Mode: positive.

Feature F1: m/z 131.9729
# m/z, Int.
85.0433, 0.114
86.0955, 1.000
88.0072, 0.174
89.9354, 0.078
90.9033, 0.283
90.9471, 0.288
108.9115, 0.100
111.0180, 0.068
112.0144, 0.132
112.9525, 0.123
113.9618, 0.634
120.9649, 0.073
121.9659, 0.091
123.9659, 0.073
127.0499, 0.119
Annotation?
Reads as inorganic or metal-containing ion. This scan alone may not settle the call. Confidence 0.69. Retention time: 823 s.

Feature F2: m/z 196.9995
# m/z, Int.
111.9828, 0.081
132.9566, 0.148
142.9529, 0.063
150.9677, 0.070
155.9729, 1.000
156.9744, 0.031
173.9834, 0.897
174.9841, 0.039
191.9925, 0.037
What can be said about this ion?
Reads as inorganic or metal-containing ion. Confidence 0.80. Retention time: 824 s.

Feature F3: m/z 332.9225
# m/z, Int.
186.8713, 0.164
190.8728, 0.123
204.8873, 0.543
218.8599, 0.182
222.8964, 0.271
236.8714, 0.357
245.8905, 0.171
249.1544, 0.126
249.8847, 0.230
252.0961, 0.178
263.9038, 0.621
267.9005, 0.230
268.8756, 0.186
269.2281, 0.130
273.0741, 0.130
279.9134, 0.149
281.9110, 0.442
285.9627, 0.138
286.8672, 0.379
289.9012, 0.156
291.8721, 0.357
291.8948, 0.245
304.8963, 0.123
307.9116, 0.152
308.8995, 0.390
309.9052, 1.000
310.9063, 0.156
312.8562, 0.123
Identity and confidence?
Reads as inorganic or metal-containing ion. Confidence 0.65. Retention time: 826 s.

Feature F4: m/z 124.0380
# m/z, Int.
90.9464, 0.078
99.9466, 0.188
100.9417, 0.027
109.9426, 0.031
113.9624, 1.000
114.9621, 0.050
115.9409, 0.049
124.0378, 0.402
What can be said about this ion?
Reads as inorganic or metal-containing ion. Confidence 0.80. Retention time: 826 s.

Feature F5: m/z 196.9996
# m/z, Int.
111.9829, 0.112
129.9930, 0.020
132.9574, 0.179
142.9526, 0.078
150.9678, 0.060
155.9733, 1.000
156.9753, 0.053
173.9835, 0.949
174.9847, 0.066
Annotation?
Reads as inorganic or metal-containing ion. Confidence 0.80. Retention time: 826 s.

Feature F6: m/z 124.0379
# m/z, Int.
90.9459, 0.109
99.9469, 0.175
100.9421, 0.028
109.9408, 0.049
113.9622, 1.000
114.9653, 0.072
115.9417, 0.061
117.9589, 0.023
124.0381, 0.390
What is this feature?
Reads as inorganic or metal-containing ion. Confidence 0.80. Retention time: 827 s.

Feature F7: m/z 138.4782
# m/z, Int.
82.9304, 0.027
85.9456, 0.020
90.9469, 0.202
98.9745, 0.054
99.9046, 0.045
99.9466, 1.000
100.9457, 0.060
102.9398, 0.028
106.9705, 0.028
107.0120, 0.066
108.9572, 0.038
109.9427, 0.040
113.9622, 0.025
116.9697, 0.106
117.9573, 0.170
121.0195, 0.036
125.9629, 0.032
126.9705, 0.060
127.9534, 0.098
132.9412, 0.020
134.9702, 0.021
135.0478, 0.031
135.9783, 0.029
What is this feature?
Reads as inorganic or metal-containing ion. Confidence 0.80. Retention time: 827 s.

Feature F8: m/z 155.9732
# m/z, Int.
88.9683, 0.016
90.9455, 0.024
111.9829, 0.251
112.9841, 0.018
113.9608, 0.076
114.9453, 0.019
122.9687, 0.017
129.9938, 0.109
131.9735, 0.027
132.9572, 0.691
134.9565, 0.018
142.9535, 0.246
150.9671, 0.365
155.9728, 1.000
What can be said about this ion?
Reads as inorganic or metal-containing ion. Confidence 0.80. Retention time: 828 s.

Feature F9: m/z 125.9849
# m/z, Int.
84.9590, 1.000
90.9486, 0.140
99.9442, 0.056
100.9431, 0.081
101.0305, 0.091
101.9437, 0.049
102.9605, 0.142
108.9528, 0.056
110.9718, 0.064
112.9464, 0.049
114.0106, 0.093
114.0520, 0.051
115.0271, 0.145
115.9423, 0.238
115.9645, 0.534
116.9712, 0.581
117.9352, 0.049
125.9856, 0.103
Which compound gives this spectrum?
Reads as inorganic or metal-containing ion. Confidence 0.80. Retention time: 828 s.

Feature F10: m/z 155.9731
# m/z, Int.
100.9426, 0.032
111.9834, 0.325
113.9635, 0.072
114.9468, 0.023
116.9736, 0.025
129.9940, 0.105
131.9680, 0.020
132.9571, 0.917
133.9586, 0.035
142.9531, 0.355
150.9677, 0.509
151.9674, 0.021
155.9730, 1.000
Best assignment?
Reads as inorganic or metal-containing ion. Confidence 0.80. Retention time: 829 s.

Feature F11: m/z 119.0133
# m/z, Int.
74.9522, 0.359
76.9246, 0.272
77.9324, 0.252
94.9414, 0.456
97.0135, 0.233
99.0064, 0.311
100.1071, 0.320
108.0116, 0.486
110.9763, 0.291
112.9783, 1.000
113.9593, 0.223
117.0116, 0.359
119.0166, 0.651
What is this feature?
Precursor loses HF to 99.0064. Small ions: 99.0064 C4H3O3+. Retention time: 829 s.

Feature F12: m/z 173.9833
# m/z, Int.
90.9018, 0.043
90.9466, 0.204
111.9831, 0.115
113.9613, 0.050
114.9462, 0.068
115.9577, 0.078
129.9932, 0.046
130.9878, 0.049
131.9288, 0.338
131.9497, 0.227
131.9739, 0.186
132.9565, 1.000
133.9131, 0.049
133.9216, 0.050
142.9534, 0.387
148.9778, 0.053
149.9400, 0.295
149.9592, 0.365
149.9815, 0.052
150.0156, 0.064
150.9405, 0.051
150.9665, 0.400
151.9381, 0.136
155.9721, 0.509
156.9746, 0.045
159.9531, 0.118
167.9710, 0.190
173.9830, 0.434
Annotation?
Reads as inorganic or metal-containing ion. Confidence 0.80. Retention time: 830 s.

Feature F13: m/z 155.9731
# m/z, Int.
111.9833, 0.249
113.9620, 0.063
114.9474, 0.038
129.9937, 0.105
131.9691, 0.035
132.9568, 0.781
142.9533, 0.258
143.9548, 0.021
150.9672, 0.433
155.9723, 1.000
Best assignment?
Reads as inorganic or metal-containing ion. Confidence 0.80. Retention time: 831 s.

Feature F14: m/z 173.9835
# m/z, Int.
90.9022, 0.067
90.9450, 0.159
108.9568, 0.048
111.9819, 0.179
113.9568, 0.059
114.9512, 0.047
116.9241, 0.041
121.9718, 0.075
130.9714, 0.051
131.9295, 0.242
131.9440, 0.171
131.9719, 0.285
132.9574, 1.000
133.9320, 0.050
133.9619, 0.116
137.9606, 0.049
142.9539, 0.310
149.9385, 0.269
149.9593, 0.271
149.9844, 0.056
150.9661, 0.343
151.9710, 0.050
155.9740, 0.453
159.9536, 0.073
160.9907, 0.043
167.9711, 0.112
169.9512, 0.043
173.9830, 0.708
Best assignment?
Reads as inorganic or metal-containing ion. Confidence 0.80. Retention time: 831 s.

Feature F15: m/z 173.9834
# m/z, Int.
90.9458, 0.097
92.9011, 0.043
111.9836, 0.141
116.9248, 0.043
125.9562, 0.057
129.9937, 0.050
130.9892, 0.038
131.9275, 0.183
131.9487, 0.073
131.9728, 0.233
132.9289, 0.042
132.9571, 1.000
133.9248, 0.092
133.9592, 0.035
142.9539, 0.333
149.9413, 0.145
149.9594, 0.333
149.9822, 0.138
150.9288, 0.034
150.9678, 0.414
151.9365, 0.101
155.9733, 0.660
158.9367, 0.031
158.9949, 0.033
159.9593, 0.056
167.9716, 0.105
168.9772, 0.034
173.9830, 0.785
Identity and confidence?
Reads as inorganic or metal-containing ion. Confidence 0.80. Retention time: 832 s.

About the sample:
Organism: Mus musculus
Mass spectrometer: Bruker impact HD (Q-TOF)
Study design: Metabolomics of maternal and fetal tissues and biofluids in a mouse maternal immune stimulation (MIA) model at embryonic day 17.5. Dams were injected with saline or poly(I:C), and many organs were sampled to study the fetomaternal metabolome and the microbiome's role.
Preparation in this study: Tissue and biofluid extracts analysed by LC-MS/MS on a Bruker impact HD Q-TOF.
Time: embryonic day 17.5
Study: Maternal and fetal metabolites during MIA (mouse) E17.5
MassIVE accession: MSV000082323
